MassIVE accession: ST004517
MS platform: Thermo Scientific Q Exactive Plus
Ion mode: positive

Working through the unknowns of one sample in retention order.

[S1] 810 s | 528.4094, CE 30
Major (> 30 %): m/z 511.3838 [C26H55O9+ (loss of NH3)], 133.0858, 89.0597 [C4H9O2+]
Moderate (5–30 %): m/z 528.4106 [C26H58NO9+ (precursor)], 371.2274 [C16H35O9+], 177.1120 [C8H17O4+], 101.0597 [C5H9O2+], 87.0442 [C4H7O2+], 85.1013 [C6H13+], 71.0860 [C5H11+], 59.0497 [C3H7O+], 57.0705 [C4H9+]
Minor (≤ 5 %): m/z 512.3869, 117.0910 [C6H13O2+]
[M+NH4]+ of C26H54O9; a weak lead is CCCCCCCCCCOCCOCCOCCOCCOCCOCCOCCOCCO or something close to it. Likely class: Organooxygen compounds. (p = 0.59).
Structure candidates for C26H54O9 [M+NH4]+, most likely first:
  CCCCCCCCCCOCCOCCOCCOCCOCCOCCOCCOCCO: 0.59
  CC(C)CCCCCCCOCCOCCOCCOCCOCCOCCOCCOCCO: 0.04
  something else: 0.37

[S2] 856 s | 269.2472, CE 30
Major (> 30 %): m/z 237.2213 [C16H29O+ (loss of CH4O)], 219.2109 [C16H27+ (loss of CH6O2)], 149.1327, 135.1168 [C10H15+], 121.1012 [C9H13+], 109.1012 [C8H13+], 107.0855 [C8H11+], 97.1012 [C7H13+], 95.0855 [C7H11+], 93.0699 [C7H9+], 83.0858 [C6H11+], 81.0701 [C6H9+], 69.0704 [C5H9+], 57.0705 [C4H9+]
The ion is C17H33O2+. Likely class: Fatty Acyls. (p = 1.00)

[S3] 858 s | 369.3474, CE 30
Major (> 30 %): m/z 369.3477 [C22H45N2O2+ (precursor)], 131.1179 [C6H15N2O+], 114.0913 [C6H12NO+]
Moderate (5–30 %): m/z 310.3105 [C20H40NO+ (loss of C2H5NO)], 72.0813 [C4H10N+], 72.0449 [C3H6NO+]
Minor (≤ 5 %): m/z 327.3375, 115.0948, 113.1073 [C6H13N2+], 71.0861, 57.0705
[M+H]+ of C22H44N2O2; a weak lead is CCCCCCCCCCCCCCCC(=O)NCCCCNC(C)=O or something close to it. The candidate was generated in silico. Likely class: Carboximidic acids and derivatives. (p = 0.79).
Structure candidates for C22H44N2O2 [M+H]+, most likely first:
  CCCCCCCCCCCCCCCC(=O)NCCCCNC(C)=O (in silico): 0.79
  something else: 0.21

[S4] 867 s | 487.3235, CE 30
Major (> 30 %): m/z 487.3218 [C24H48NaO8+ (precursor)]
Minor (≤ 5 %): m/z 379.1543, 325.1282, 214.0830 [C10H14O5+•], 206.0572, 129.0680, 89.0597 [C4H9O2+], 81.0448, 71.0860 [C5H11+], 59.0496 [C3H7O+]
C24H48NaO8+; most likely C24H48O8 as [M+Na]+. No structure assigned. Another ion of the same compound would help confirm this. (p = 0.72)

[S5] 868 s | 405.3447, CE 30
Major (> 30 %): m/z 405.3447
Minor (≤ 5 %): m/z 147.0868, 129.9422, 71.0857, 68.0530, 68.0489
The ion is C23H46N2NaO2+. Another ion of the same compound would help confirm this.

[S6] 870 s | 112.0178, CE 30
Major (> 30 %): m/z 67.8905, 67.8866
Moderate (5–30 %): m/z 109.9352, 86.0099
Likely inorganic or metal-containing ion. (p = 0.65)

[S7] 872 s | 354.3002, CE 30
Major (> 30 %): m/z 354.3004 [C21H40NO3+ (precursor)], 103.0753 [C5H11O2+], 90.0550 [C3H8NO2+]
Moderate (5–30 %): m/z 336.2893 [C21H38NO2+ (loss of H2O)], 109.1014 [C8H13+], 95.0852 [C7H11+], 87.0443 [C4H7O2+], 81.0702 [C6H9+], 72.0450 [C3H6NO+], 67.0549 [C5H7+], 59.0498 [C3H7O+]
Minor (≤ 5 %): m/z 121.1011, 69.0706 [C5H9+], 55.0549 [C4H7+]
C21H40NO3+; most likely C21H39NO3 as [M+H]+. No structure assigned. Likely class: Carboxylic acids and derivatives. (p = 0.77)

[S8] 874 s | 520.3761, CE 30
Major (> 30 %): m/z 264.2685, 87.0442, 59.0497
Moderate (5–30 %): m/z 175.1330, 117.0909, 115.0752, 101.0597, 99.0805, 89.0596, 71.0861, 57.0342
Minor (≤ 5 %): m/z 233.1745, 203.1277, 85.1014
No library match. Tentative formulas, best first: C27H55NO6P+, score 0.85. The first would be C27H54NO6P as [M+H]+. Assuming C27H55NO6P+: assigned ions: 264.2685 C18H34N+, 175.1330 C9H19O3+, 117.0909 C6H13O2+, 115.0752 C6H11O2+, 101.0597 C5H9O2+, 99.0805 C6H11O+, 87.0442 C4H7O2+, 85.1014 C6H13+, 71.0861 C5H11+, 59.0497 C3H7O+, 57.0342 C3H5O+.

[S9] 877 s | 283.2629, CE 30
Major (> 30 %): m/z 251.2364 [C17H31O+ (loss of CH4O)], 233.2262 [C17H29+ (loss of CH6O2)], 149.1326 [C11H17+], 135.1163 [C10H15+], 121.1009 [C9H13+], 107.0855 [C8H11+], 97.1010 [C7H13+], 95.0853 [C7H11+], 93.0698 [C7H9+], 83.0857 [C6H11+], 81.0700 [C6H9+], 71.0860 [C5H11+], 69.0704 [C5H9+], 57.0705 [C4H9+]
The ion is C18H35O2+. Likely class: Fatty Acyls. (p = 1.00)

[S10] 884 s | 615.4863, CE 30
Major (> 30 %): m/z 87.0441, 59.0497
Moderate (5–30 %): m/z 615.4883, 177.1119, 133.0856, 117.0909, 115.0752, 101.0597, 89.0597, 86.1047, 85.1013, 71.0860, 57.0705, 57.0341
[M+NH4]+ of C31H64O10; a weak lead is CCCCCCCCCCOCC(C)OCC(C)OCC(C)OCCOCCOCCOCCOCCOCCO or something close to it. Likely class: Organooxygen compounds. The selected precursor is its M+1 isotope peak. (p = 0.54)

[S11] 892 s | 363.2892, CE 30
Major (> 30 %): m/z 363.2892 [C23H39O3+ (precursor)], 179.1430 [C12H19O+]
Moderate (5–30 %): m/z 123.0804 [C8H11O+], 109.0647 [C7H9O+], 95.0854 [C7H11+], 81.0701 [C6H9+], 71.0861 [C5H11+], 67.8990
Minor (≤ 5 %): m/z 331.2643 [C22H35O2+ (loss of CH4O)], 180.1464, 126.0214, 99.0804, 67.9028, 67.0545
[M+H]+ of C23H38O3; a weak lead is methyl 11-(3,4-dimethyl-5-pentylfuran-2-yl)undec-10-enoate, CCCCCc1oc(C=CCCCCCCCCC(=O)OC)c(C)c1C or something close to it. Likely class: Fatty Acyls. (p = 0.55).
Structure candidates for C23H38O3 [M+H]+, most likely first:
  methyl 11-(3,4-dimethyl-5-pentylfuran-2-yl)undec-10-enoate, CCCCCc1oc(C=CCCCCCCCCC(=O)OC)c(C)c1C: 0.55
  something else: 0.45

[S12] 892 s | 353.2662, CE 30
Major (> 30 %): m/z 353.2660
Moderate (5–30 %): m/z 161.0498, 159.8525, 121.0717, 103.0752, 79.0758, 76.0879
The ion is C19H38NaO4+. Another ion of the same compound would help confirm this.

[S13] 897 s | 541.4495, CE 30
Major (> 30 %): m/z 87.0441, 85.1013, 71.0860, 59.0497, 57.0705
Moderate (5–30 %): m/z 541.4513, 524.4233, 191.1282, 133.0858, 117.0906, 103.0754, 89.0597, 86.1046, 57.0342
C28H62NO8+; most likely C28H58O8 as [M+NH4]+. No structure assigned. Likely class: Organooxygen compounds. The selected precursor is its M+1 isotope peak. (p = 0.87)

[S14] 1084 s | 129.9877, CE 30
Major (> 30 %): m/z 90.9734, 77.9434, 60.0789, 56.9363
Likely inorganic or metal-containing ion. (p = 0.65)
